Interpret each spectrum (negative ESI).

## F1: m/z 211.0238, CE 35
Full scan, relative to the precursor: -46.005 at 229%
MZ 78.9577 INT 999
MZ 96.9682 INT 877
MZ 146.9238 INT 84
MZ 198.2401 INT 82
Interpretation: Reads as inorganic or metal-containing ion. It comes off at 488 s.

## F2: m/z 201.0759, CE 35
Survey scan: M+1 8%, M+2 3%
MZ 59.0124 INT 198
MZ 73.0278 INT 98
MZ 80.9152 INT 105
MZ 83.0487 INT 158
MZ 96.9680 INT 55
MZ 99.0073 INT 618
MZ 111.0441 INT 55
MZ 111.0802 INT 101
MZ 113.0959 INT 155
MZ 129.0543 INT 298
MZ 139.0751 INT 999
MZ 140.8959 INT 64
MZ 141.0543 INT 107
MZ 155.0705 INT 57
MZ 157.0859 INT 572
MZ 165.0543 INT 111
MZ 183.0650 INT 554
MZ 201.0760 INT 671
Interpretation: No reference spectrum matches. No confident formula. Neutral losses: H2O to 183.0650, 2 H2O to 165.0543, CO2 to 157.0859, C2H4O2 to 141.0543. It comes off at 415 s.

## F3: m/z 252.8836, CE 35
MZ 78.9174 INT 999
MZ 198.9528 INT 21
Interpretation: Reads as inorganic or metal-containing ion. This scan alone may not settle the call. It comes off at 408 s.

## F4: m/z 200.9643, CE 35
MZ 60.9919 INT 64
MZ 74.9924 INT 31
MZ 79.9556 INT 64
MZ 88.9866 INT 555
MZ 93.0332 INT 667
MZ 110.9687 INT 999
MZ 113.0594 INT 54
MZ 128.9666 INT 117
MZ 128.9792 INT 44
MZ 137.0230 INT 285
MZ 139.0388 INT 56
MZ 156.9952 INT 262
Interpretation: Reads as inorganic or metal-containing ion. The spectrum may be mixed. It comes off at 631 s.

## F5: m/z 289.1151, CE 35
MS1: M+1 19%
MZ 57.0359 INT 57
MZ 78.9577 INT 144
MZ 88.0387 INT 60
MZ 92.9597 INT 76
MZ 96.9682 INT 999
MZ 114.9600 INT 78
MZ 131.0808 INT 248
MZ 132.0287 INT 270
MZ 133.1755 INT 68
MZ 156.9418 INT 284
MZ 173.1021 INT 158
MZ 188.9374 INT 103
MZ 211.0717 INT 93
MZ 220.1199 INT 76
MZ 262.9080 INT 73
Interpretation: Best ion formula, uncertain: C10H17N4O6-. Much of the strong signal is not assigned to this ion. It comes off at 586 s.

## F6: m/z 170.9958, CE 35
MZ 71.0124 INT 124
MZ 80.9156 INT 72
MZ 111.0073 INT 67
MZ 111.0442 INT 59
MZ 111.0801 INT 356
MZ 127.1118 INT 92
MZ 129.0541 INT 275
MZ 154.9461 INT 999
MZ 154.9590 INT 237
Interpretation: Reads as inorganic or metal-containing ion. The spectrum may be mixed. It comes off at 421 s.

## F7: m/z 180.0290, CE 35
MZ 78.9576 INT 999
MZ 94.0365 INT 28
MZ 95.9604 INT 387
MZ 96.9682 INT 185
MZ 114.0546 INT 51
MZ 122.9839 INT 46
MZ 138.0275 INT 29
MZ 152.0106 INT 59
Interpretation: Reads as inorganic or metal-containing ion. It comes off at 501 s.

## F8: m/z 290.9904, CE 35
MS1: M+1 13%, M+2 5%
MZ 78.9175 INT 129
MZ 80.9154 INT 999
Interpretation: Reads as inorganic or metal-containing ion. It comes off at 418 s.

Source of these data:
Species: Mus musculus
Acquired on: Thermo Q Exactive Orbitrap
Preparation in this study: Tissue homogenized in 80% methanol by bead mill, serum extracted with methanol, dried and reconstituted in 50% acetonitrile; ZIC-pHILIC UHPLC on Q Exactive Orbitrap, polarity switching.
Treatment: 13C-glucose infusion of dam for 3 hours
Health: diabetic pregnancy (hyperglycemic)
Material: fetal heart
Genotype: Akita diabetic dam
Time: embryonic day 10
Title: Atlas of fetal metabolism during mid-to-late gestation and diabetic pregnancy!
